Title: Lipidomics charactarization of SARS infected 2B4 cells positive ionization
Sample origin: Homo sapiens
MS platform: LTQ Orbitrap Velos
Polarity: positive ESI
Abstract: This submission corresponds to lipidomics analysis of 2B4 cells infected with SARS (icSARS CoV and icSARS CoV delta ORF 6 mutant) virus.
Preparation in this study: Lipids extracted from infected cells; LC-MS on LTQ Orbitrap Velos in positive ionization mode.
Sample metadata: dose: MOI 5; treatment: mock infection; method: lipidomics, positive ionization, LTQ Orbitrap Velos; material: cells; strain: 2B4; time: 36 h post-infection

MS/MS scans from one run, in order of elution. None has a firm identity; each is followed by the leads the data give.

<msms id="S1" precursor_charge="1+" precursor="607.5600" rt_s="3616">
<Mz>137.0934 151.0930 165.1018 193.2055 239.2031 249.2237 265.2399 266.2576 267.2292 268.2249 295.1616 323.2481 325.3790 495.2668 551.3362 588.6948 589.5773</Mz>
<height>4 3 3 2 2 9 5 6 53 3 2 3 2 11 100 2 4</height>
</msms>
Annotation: Tentative composition C39H75O4+. This scan alone may not settle the call.

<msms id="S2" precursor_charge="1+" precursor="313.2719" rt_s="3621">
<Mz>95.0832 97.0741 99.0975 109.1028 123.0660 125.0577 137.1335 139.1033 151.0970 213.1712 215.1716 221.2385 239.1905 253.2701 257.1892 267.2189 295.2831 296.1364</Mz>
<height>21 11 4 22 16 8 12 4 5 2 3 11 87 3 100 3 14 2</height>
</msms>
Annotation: Tentative composition C19H37O3+. This scan alone may not settle the call. Some main peaks are unassigned, so the spectrum may be mixed.

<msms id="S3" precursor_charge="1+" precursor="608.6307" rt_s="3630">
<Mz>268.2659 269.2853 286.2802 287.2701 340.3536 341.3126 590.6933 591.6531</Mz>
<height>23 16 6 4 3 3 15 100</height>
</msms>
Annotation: Ion formula C40H82NO2+; adduct and structure open. This scan alone may not settle the call. Some main peaks are unassigned, so the spectrum may be mixed.
